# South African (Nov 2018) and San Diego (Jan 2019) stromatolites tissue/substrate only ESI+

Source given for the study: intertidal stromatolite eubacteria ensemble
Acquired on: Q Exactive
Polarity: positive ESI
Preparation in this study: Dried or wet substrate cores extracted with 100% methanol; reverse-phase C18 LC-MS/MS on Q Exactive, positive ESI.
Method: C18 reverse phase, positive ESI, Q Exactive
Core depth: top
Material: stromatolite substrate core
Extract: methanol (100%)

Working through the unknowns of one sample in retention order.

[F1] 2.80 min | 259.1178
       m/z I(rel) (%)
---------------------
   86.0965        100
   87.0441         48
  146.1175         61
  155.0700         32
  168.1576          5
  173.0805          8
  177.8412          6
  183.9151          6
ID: Fragments with one fitting formula: 155.0700 C8H11O3+, 87.0441 C4H7O2+, 86.0965 C5H12N+.

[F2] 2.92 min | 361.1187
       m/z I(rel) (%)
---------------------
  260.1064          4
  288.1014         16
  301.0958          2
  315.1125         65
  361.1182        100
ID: Likely formula C21H16N2O4 ([M+H]+, ion C21H17N2O4+). (p = 0.87).
Annotated peaks: 260.1064 C18H14NO+; 288.1014 C19H14NO2+; 315.1125 C20H15N2O2+; 361.1182 precursor

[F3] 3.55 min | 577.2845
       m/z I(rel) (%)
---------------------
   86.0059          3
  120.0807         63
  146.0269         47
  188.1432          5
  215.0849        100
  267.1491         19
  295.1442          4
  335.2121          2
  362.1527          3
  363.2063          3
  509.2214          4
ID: Fragments with one fitting formula: 120.0807 C8H10N+. Ranked ion formulas (unconfirmed): C32H41N4O4S+ (score 0.10, explains 100%).

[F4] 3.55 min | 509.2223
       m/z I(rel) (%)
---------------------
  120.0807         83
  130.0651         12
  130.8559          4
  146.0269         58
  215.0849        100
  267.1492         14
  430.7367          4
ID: Fragments with one fitting formula: 130.0651 C9H8N+, 120.0807 C8H10N+.

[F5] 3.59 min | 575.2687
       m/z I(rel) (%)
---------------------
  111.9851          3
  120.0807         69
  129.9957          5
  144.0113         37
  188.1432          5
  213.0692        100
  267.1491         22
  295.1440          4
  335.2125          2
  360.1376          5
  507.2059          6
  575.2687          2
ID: [M+H]+ of C32H38N4O4S; probably Aeruginosamide B, C=CC(C)(C)NC(Cc1ccccc1)C(=O)NC(Cc1ccccc1)C(=O)N1CCCC1c1nc(C(=O)OC)cs1 or a near isomer. Likely class: Carboxylic acids and derivatives. (p = 0.80).
Annotated peaks: 120.0807 C8H10N+; 129.9957 C4H4NO2S+; 144.0113 C5H6NO2S+; 188.1432 C13H18N+; 360.1376 C18H22N3O3S+; 507.2059 C27H31N4O4S+; 575.2687 precursor
Candidates for C32H38N4O4S [M+H]+, with the chance of each: Aeruginosamide B, C=CC(C)(C)NC(Cc1ccccc1)C(=O)NC(Cc1ccccc1)C(=O)N1CCCC1c1nc(C(=O)OC)cs1 80%; not listed 20%

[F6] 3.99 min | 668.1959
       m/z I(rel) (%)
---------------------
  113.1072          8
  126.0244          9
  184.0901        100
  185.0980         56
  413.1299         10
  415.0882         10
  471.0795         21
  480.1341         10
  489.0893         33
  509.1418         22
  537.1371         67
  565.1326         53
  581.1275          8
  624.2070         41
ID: Neutral losses: CO2 to 624.2070. Fragments with one fitting formula: 113.1072 C6H13N2+.

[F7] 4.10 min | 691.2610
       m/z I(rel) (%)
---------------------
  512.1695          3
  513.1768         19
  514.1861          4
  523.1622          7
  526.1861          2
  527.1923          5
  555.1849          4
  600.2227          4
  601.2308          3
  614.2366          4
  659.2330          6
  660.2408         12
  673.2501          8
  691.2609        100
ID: Neutral losses: H2O to 673.2501, CH4O to 659.2330. Ranked ion formulas (unconfirmed): C35H39N4O11+ (score 0.27, explains 91%).

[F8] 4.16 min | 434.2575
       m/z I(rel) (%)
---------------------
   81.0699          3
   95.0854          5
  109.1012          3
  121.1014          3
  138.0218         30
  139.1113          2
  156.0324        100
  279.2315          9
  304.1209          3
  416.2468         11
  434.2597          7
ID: Neutral losses: H2O to 416.2468. Ranked ion formulas (unconfirmed): C21H40NO6S+ (score 0.88, explains 93%). Top candidate: [M+H]+ of C21H39NO6S. Under C21H40NO6S+: fragment formulas: 416.2468 C21H38NO5S+, 279.2315 C18H31O2+, 156.0324 C3H10NO4S+, 138.0218 C3H8NO3S+, 95.0854 C7H11+.

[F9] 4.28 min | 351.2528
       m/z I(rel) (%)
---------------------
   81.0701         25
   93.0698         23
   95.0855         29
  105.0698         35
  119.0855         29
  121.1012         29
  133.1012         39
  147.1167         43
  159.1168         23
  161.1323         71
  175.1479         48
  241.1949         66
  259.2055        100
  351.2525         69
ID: Likely the lipid MG 18:4 (C21H34O4, [M+H]+). (p = 0.72).
Annotated peaks: 81.0701 C6H9+; 93.0698 C7H9+; 95.0855 C7H11+; 105.0698 C8H9+; 119.0855 C9H11+; 121.1012 C9H13+; 133.1012 C10H13+; 147.1167 C11H15+; 159.1168 C12H15+; 161.1323 C12H17+; 175.1479 C13H19+; 241.1949 C18H25+; 259.2055 C18H27O+; 351.2525 precursor

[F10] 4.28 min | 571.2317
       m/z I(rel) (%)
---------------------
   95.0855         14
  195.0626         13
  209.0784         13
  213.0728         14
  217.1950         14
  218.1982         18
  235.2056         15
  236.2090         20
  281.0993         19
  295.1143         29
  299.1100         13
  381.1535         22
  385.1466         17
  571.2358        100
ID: Fragments with one fitting formula: 95.0855 C7H11+.

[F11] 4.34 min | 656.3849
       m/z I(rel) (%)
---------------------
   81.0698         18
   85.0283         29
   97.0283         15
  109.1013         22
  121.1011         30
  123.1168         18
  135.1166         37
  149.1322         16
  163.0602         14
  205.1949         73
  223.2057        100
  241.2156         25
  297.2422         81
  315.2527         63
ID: Best ion formula, uncertain: C30H58NO14+. (p = 0.51).
Annotated peaks: 81.0698 C6H9+; 85.0283 C4H5O2+; 97.0283 C5H5O2+; 109.1013 C8H13+; 121.1011 C9H13+; 123.1168 C9H15+; 135.1166 C10H15+; 149.1322 C11H17+; 163.0602 C6H11O5+; 205.1949 C15H25+; 223.2057 C15H27O+; 241.2156 C15H29O2+; 297.2422 C18H33O3+; 315.2527 C18H35O4+

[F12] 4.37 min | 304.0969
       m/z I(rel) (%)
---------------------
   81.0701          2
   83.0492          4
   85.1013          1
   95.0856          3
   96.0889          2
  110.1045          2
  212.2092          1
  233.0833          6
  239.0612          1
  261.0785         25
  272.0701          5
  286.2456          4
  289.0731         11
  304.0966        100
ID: Likely formula C19H13NO3 ([M+H]+, ion C19H14NO3+). (p = 0.84).
Annotated peaks: 83.0492 C5H7O+; 233.0833 C16H11NO+•; 261.0785 C17H11NO2+•; 272.0701 C18H10NO2+; 289.0731 C18H11NO3+•; 304.0966 precursor
Candidates for C19H13NO3 [M+H]+, with the chance of each: 8-(1H-indol-3-yl)-2-methoxynaphthalene-1,4-dione, COC1=CC(=O)c2cccc(-c3c[nH]c4ccccc34)c2C1=O 48%; not listed 52%

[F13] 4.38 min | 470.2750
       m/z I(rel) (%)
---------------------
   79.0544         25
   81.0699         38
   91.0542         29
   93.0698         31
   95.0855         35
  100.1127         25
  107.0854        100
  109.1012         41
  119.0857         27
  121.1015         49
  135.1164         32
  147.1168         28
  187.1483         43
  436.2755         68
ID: Best ion formula, uncertain: C24H40NO8+. (p = 0.79).
Annotated peaks: 79.0544 C6H7+; 81.0699 C6H9+; 91.0542 C7H7+; 93.0698 C7H9+; 95.0855 C7H11+; 107.0854 C8H11+; 109.1012 C8H13+; 119.0857 C9H11+; 121.1015 C9H13+; 135.1164 C10H15+; 147.1168 C11H15+; 187.1483 C14H19+

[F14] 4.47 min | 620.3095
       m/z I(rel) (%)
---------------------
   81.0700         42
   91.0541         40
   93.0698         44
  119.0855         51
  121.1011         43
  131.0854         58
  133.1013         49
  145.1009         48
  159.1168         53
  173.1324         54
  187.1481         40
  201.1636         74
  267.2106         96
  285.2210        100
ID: Fragments with one fitting formula: 173.1324 C13H17+, 159.1168 C12H15+, 145.1009 C11H13+, 133.1013 C10H13+, 131.0854 C10H11+, 121.1011 C9H13+, 119.0855 C9H11+, 93.0698 C7H9+, 91.0541 C7H7+, 81.0700 C6H9+.

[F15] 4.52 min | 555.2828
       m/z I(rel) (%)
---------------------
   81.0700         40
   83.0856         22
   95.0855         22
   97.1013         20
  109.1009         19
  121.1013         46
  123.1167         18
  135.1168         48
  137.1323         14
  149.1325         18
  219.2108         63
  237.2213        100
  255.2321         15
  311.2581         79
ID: Likely formula C25H46O11S ([M+H]+, ion C25H47O11S+). (p = 0.86).
Annotated peaks: 81.0700 C6H9+; 83.0856 C6H11+; 95.0855 C7H11+; 97.1013 C7H13+; 109.1009 C8H13+; 121.1013 C9H13+; 123.1167 C9H15+; 135.1168 C10H15+; 137.1323 C10H17+; 149.1325 C11H17+; 219.2108 C16H27+; 237.2213 C16H29O+; 255.2321 C16H31O2+; 311.2581 C19H35O3+

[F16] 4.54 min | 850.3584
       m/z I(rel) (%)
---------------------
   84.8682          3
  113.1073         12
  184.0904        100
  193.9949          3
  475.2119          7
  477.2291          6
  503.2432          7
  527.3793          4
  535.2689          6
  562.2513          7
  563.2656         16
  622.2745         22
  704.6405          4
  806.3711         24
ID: Neutral losses: CO2 to 806.3711. Fragments with one fitting formula: 113.1073 C6H13N2+.

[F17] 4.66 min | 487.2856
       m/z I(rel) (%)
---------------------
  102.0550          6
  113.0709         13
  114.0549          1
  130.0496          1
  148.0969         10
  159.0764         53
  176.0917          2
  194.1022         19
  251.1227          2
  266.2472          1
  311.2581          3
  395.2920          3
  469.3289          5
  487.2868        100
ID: Fragments with one fitting formula: 159.0764 C6H11N2O3+, 148.0969 C6H14NO3+, 113.0709 C5H9N2O+, 102.0550 C4H8NO2+. Ranked ion formulas (unconfirmed): C20H43N2O11+ (score 0.10, explains 80%).

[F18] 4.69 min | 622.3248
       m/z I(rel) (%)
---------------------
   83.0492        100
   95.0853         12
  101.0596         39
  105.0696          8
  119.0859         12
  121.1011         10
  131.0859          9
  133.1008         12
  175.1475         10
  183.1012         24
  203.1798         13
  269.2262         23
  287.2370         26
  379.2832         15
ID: Fragments with one fitting formula: 133.1008 C10H13+, 131.0859 C10H11+, 121.1011 C9H13+, 119.0859 C9H11+, 105.0696 C8H9+, 101.0596 C5H9O2+, 95.0853 C7H11+, 83.0492 C5H7O+.

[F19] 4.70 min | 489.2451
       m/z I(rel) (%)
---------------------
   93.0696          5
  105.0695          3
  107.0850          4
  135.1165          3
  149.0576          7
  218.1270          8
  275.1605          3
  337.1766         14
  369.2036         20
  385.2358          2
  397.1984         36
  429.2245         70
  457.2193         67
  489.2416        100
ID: Neutral losses: CH4O to 457.2193, C2H4O2 to 429.2245. Fragments with one fitting formula: 107.0850 C8H11+, 93.0696 C7H9+. Ranked ion formulas (unconfirmed): C25H38NaO8+ (score 0.09, explains 93%).

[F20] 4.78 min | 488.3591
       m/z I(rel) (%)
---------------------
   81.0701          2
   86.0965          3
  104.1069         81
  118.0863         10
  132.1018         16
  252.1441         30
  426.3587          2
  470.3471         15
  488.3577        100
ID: Tentatively CCCCCCC=CCCCCCCCC(=O)OCC(O)COC(OCC[N+](C)(C)C)C(=O)[O-] or a related isomer (C26H49NO7, [M+H]+). Likely class: Organonitrogen compounds. (p = 0.64).
Annotated peaks: 104.1069 C5H14NO+; 118.0863 C5H12NO2+; 132.1018 C6H14NO2+; 252.1441 C10H22NO6+; 470.3471 C26H48NO6+; 488.3577 precursor
Candidates for C26H49NO7 [M+H]+, with the chance of each: CCCCCCC=CCCCCCCCC(=O)OCC(O)COC(OCC[N+](C)(C)C)C(=O)[O-] 64%; not listed 36%

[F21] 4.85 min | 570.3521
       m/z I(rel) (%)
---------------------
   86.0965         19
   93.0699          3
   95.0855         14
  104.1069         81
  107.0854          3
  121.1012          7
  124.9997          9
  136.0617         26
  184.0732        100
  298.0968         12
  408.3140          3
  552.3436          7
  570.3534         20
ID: Likely the lipid LPC 22:5 (C30H52NO7P, [M+H]+). (p = 0.86).
Annotated peaks: 86.0965 C5H12N+; 95.0855 C7H11+; 104.1069 C5H14NO+; 121.1012 C9H13+; 124.9997 C2H6O4P+; 184.0732 C5H15NO4P+; 298.0968 C14H19O5P+•; 552.3436 C30H51NO6P+; 570.3534 precursor

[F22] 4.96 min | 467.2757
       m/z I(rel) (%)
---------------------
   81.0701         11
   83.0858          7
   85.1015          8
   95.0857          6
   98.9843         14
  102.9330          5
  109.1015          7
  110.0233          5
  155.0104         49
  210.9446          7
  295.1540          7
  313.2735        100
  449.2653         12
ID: Best ion formula, uncertain: C22H44O8P+. Likely class: Glycerophospholipids. (p = 0.81).
Annotated peaks: 81.0701 C6H9+; 83.0858 C6H11+; 85.1015 C6H13+; 95.0857 C7H11+; 98.9843 H4O4P+; 109.1015 C8H13+; 155.0104 C3H8O5P+; 313.2735 C19H37O3+; 449.2653 C22H42O7P+

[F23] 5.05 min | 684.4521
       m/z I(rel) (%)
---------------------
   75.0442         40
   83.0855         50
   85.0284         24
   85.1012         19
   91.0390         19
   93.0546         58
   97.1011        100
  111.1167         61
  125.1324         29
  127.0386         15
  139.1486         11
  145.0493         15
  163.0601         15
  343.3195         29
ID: Fragments with one fitting formula: 163.0601 C6H11O5+, 139.1486 C10H19+, 125.1324 C9H17+, 111.1167 C8H15+, 97.1011 C7H13+, 93.0546 C3H9O3+, 91.0390 C3H7O3+, 85.1012 C6H13+, 85.0284 C4H5O2+, 83.0855 C6H11+, 75.0442 C3H7O2+. Ranked ion formulas (unconfirmed): C33H66NO13+ (score 0.46, explains 96%).

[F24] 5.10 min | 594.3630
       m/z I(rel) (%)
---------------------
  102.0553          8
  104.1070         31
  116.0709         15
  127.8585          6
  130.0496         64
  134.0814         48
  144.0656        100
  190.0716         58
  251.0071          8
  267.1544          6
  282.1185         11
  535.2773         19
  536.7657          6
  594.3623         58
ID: Ranked ion formulas (unconfirmed): C32H52NO9+ (score 0.74, explains 81%). Under C32H52NO9+: main product ions: 282.1185 C10H20NO8+, 190.0716 C7H12NO5+.

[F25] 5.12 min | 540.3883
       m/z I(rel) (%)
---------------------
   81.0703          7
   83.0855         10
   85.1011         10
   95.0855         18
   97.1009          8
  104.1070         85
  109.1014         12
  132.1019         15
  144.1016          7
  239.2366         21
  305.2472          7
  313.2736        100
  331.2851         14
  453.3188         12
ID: Ranked ion formulas (unconfirmed): C30H54NO7+ (score 0.54, explains 88%). Top candidate: [M+H]+ of C30H53NO7. Under C30H54NO7+: fragments: 331.2851 C19H39O4+, 313.2736 C19H37O3+, 305.2472 C20H33O2+, 239.2366 C16H31O+, 144.1016 C7H14NO2+, 132.1019 C6H14NO2+, 109.1014 C8H13+, 104.1070 C5H14NO+, 97.1009 C7H13+, 95.0855 C7H11+, 85.1011 C6H13+, 83.0855 C6H11+, 81.0703 C6H9+.

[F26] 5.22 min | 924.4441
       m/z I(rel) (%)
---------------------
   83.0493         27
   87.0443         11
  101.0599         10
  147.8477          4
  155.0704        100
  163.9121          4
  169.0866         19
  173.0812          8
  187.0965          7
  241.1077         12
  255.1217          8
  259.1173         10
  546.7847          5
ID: Best ion formula, uncertain: C42H70NO21+. (p = 0.68).
Annotated peaks: 83.0493 C5H7O+; 87.0443 C4H7O2+; 101.0599 C5H9O2+; 155.0704 C8H11O3+; 169.0866 C9H13O3+; 173.0812 C8H13O4+; 187.0965 C9H15O4+; 241.1077 C12H17O5+; 255.1217 C13H19O5+; 259.1173 C12H19O6+

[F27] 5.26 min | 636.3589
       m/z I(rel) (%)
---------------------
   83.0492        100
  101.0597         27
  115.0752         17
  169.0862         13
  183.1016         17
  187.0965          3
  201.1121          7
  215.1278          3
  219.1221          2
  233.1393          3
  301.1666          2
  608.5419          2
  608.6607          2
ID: Likely formula C30H50O13 ([M+NH4]+, ion C30H54NO13+). (p = 0.82).
Annotated peaks: 83.0492 C5H7O+; 101.0597 C5H9O2+; 115.0752 C6H11O2+; 169.0862 C9H13O3+; 183.1016 C10H15O3+; 201.1121 C10H17O4+

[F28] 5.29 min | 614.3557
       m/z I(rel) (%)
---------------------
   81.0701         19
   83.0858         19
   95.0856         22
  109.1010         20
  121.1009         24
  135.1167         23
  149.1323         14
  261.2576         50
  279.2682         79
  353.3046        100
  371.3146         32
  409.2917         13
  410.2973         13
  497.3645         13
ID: Fragments with one fitting formula: 149.1323 C11H17+, 135.1167 C10H15+, 121.1009 C9H13+, 109.1010 C8H13+, 95.0856 C7H11+, 83.0858 C6H11+, 81.0701 C6H9+.

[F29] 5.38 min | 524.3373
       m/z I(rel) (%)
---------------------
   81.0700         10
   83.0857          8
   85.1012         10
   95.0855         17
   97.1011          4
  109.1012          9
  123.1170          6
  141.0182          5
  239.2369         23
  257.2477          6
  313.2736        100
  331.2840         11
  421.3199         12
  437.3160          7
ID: Ranked ion formulas (unconfirmed): C32H46NO5+ (score 0.82, explains 92%). Under C32H46NO5+: peaks explained: 331.2840 C19H39O4+, 313.2736 C19H37O3+, 257.2477 C16H33O2+, 239.2369 C16H31O+, 141.0182 C6H5O4+, 123.1170 C9H15+, 109.1012 C8H13+, 97.1011 C7H13+, 95.0855 C7H11+, 85.1012 C6H13+, 83.0857 C6H11+, 81.0700 C6H9+.
